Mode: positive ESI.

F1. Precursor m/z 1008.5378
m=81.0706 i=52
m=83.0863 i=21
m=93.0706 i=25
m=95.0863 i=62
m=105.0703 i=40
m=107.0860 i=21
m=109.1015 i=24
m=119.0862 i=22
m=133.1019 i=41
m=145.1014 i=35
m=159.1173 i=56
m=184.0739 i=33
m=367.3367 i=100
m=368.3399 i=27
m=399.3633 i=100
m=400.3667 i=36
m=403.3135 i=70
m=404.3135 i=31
By mass alone: 133.1019 C10H13+, 119.0862 C9H11+, 107.0860 C8H11+, 105.0703 C8H9+, 95.0863 C7H11+, 93.0706 C7H9+, 83.0863 C6H11+, 81.0706 C6H9+. No formula scored well. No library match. Elutes at 14.3 min.

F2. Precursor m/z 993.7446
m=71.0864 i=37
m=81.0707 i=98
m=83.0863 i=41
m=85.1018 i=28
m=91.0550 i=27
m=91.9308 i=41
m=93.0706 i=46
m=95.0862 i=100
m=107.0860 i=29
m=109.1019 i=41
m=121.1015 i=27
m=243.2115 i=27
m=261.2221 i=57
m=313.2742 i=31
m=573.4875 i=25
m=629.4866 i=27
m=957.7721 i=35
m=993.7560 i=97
Losses from the precursor: HCl to 957.7721. By mass alone: 109.1019 C8H13+, 107.0860 C8H11+, 95.0862 C7H11+, 93.0706 C7H9+, 91.0550 C7H7+, 85.1018 C6H13+, 83.0863 C6H11+, 81.0707 C6H9+, 71.0864 C5H11+. Often a marker: 91.0550 (benzyl or tropylium); isomers are possible. No formula scored well. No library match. Elutes at 14.3 min.

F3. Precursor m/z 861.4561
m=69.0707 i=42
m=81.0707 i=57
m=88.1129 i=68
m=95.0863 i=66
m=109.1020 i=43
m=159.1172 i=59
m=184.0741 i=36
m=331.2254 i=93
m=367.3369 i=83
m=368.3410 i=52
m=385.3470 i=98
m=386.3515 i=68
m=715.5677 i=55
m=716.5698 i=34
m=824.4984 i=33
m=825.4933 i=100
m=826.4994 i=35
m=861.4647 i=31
By mass alone: 109.1020 C8H13+, 95.0863 C7H11+, 88.1129 C5H14N+, 81.0707 C6H9+, 69.0707 C5H9+. No formula scored well. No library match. Elutes at 14.7 min.

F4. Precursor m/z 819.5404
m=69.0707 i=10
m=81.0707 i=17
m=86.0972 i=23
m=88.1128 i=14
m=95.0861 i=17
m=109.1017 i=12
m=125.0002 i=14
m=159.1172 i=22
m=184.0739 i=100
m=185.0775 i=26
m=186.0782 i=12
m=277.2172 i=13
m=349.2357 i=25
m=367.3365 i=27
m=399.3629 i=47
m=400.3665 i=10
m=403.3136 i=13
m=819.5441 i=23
By mass alone: 109.1017 C8H13+, 95.0861 C7H11+, 88.1128 C5H14N+, 86.0972 C5H12N+, 81.0707 C6H9+, 69.0707 C5H9+. No formula scored well. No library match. Elutes at 14.9 min.

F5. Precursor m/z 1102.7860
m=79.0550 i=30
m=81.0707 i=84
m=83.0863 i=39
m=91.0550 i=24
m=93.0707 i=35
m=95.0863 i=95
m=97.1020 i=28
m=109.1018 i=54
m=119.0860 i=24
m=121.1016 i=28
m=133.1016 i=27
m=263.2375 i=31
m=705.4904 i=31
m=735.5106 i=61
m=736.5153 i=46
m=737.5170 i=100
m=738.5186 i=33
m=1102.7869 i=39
By mass alone: 121.1016 C9H13+, 119.0860 C9H11+, 109.1018 C8H13+, 97.1020 C7H13+, 95.0863 C7H11+, 93.0707 C7H9+, 91.0550 C7H7+, 83.0863 C6H11+, 81.0707 C6H9+, 79.0550 C6H7+. Often a marker: 91.0550 (benzyl or tropylium); isomers are possible. No formula scored well. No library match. Elutes at 14.9 min.

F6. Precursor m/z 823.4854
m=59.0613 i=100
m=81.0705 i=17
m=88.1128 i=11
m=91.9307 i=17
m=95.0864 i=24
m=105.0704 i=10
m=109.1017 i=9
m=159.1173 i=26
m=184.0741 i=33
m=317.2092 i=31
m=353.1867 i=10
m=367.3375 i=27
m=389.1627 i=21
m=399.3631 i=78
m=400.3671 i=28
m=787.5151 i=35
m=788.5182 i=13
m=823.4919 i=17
Losses from the precursor: HCl to 787.5151. By mass alone: 109.1017 C8H13+, 105.0704 C8H9+, 95.0864 C7H11+, 88.1128 C5H14N+, 81.0705 C6H9+, 59.0613 C2H7N2+. No formula scored well. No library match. Elutes at 15.1 min.

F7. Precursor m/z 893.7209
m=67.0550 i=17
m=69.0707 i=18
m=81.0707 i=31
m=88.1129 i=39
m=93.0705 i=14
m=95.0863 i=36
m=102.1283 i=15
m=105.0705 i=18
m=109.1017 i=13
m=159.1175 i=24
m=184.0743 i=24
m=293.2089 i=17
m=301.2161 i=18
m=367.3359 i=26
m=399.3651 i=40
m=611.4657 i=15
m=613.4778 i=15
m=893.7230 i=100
By mass alone: 159.1175 C12H15+, 109.1017 C8H13+, 105.0705 C8H9+, 102.1283 C6H16N+, 95.0863 C7H11+, 93.0705 C7H9+, 88.1129 C5H14N+, 81.0707 C6H9+, 69.0707 C5H9+, 67.0550 C5H7+. No formula scored well. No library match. Elutes at 15.1 min.

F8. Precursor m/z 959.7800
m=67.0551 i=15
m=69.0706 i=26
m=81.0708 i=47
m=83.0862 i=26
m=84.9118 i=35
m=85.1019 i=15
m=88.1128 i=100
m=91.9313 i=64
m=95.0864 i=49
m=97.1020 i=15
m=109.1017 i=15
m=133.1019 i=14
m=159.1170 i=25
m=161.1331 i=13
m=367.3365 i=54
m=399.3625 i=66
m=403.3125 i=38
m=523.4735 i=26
Tentative composition C61H103N2O6+. Another ion of the same compound would help confirm this. (p = 0.89). Elutes at 15.5 min.
Annotated peaks: 67.0551: C5H7+ | 69.0706: C5H9+ | 81.0708: C6H9+ | 83.0862: C6H11+ | 85.1019: C6H13+ | 88.1128: C5H14N+ | 95.0864: C7H11+ | 97.1020: C7H13+ | 109.1017: C8H13+ | 133.1019: C10H13+ | 159.1170: C12H15+ | 161.1331: C12H17+ | 403.3125: C28H39N2+

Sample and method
Sample origin: Homo sapiens
Instrument: Q-Exactive
Preparation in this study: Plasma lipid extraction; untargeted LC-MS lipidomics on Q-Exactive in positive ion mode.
Material: plasma
Clinical group: normal control
Method: positive mode LC-MS, Q-Exactive
Project: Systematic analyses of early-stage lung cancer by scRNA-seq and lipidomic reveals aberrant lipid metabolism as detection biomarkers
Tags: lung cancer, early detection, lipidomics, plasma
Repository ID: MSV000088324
